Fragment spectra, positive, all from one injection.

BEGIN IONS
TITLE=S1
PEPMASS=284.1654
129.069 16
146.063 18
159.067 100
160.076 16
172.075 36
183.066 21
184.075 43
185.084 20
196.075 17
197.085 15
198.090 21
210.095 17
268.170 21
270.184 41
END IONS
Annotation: No formula scored well. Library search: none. It comes off at 269 s.

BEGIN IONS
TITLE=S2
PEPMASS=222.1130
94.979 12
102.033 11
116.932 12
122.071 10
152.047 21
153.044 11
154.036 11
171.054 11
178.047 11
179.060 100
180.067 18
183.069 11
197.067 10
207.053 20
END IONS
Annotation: Tentative composition C12H16NO3+. Some main peaks are unassigned, so the spectrum may be mixed. It comes off at 276 s.

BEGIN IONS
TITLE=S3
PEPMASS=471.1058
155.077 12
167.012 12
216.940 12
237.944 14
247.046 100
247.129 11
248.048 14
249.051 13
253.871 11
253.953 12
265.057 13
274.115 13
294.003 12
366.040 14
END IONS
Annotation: Tentative composition C26H16N4NaO4+. This ion alone may not settle the call. It comes off at 284 s.

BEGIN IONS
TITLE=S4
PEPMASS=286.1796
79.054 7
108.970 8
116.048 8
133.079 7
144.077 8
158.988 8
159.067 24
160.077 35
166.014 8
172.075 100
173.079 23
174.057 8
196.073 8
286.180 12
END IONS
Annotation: Likely formula C18H23NO2 ([M+H]+, ion C18H24NO2+). It comes off at 301 s.
Ranked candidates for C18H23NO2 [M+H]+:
  CC(=O)CCCCCCCc1cc(=O)c2ccccc2[nH]1: 0.14
  CCCCCCC(=O)CCc1cc(=O)c2ccccc2[nH]1 (in silico): 0.03
  none of these: 0.83
Peaks:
  286.180 precursor
  172.075 C11H10NO+
  116.048 C8H6N+
  79.054 C6H7+

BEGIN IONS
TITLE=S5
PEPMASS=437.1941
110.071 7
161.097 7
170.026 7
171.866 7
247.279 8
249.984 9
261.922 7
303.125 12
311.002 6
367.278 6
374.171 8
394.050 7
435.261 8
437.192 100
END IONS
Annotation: Tentative composition C24H30NaO6+. A better scan would help confirm this. It comes off at 362 s.

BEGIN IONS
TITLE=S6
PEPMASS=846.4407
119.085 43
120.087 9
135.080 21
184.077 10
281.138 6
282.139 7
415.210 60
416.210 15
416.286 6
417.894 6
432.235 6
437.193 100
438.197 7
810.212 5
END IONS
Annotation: Tentative composition C48H64NO12+. This ion alone may not settle the call. It comes off at 368 s.
Peaks:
  437.193 C26H29O6+
  432.235 C24H34NO6+
  416.210 C16H34NO11+
  415.210 C24H31O6+
  281.138 C15H21O5+
  135.080 C9H11O+
  119.085 C9H11+

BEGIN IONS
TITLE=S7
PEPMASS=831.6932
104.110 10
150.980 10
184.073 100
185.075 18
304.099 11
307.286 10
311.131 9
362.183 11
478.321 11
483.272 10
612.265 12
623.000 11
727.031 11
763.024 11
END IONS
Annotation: Tentatively the lipid SM 42:0;O4 (C47H97N2O8P, [M+H-H2O]+). It comes off at 394 s.

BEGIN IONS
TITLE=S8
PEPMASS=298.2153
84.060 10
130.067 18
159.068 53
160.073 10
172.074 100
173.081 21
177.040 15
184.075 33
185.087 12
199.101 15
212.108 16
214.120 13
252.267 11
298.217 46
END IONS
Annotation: Candidate ion formulas, none certain: C20H28NO+ (score 0.52, explains 37%). Top candidate: [M+H]+ of C20H27NO. Under C20H28NO+: fragments: 212.108 C14H14NO+, 172.074 C11H10NO+. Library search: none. It comes off at 396 s.

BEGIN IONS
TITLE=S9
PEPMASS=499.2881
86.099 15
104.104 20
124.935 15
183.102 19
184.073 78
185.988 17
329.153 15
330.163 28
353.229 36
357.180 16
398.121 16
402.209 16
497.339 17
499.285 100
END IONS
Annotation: Precursor loses C6H10O4 to 353.229. No formula scored well. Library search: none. It comes off at 402 s.

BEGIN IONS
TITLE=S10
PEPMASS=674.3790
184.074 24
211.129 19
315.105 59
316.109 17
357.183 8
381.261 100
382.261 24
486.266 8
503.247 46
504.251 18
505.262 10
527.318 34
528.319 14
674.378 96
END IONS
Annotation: Tentative composition C32H58NaO13+. The selected precursor is its M+1 isotope peak. It comes off at 414 s.

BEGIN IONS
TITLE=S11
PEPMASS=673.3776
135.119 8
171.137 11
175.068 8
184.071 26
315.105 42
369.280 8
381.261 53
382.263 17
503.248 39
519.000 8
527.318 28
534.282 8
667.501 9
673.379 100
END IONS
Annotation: Precursor loses C6H10O4 to 527.318. No formula scored well. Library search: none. It comes off at 416 s.

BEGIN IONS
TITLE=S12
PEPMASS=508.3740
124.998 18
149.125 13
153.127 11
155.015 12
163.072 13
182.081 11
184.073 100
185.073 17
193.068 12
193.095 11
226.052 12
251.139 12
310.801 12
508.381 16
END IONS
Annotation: Tentative composition C26H55NO6P+. It comes off at 423 s.
Peaks:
  251.139 C11H24O4P+
  182.081 C9H12NO3+
  153.127 C10H17O+

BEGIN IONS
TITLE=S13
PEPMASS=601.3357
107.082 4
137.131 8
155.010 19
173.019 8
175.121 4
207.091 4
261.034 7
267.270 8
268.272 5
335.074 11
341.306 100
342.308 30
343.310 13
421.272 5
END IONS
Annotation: Probably LPI 18:0, C27H53O12P, as [M+H]+. It comes off at 426 s.
Peaks:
  421.272 C21H42O6P+
  341.306 C21H41O3+
  335.074 C9H20O11P+
  155.010 C3H8O5P+
  137.131 C10H17+

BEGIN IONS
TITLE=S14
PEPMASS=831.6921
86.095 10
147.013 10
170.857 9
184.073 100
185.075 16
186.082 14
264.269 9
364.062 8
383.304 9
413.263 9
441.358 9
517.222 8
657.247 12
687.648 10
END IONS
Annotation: Likely formula C47H92NO7P ([M+NH4]+, ion C47H96N2O7P+). It comes off at 431 s.
Peaks:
  264.269 C18H34N+
  86.095 C5H12N+

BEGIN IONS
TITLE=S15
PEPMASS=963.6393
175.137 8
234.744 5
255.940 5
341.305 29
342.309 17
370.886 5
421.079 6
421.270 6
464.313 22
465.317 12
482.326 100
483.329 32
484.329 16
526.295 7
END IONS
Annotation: Tentative composition C46H97N2O14P2+. A better scan would help confirm this. It comes off at 439 s.
Peaks:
  255.940 C4H4NO8P2+

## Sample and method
Organism listed for the study: Homo sapiens
MS platform: maXis
Study design: Cultured microbial communities from cystic fibrosis sputum were grown in tubes and sectioned along an oxygen gradient. Tubes were treated with antibiotics (tobramycin) or left untreated, and sections were profiled by LC-MS.
Preparation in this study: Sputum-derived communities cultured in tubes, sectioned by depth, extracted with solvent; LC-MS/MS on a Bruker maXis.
Material: sputum culture section
Treatment: untreated
Title: 3D WinCF Tubes
MassIVE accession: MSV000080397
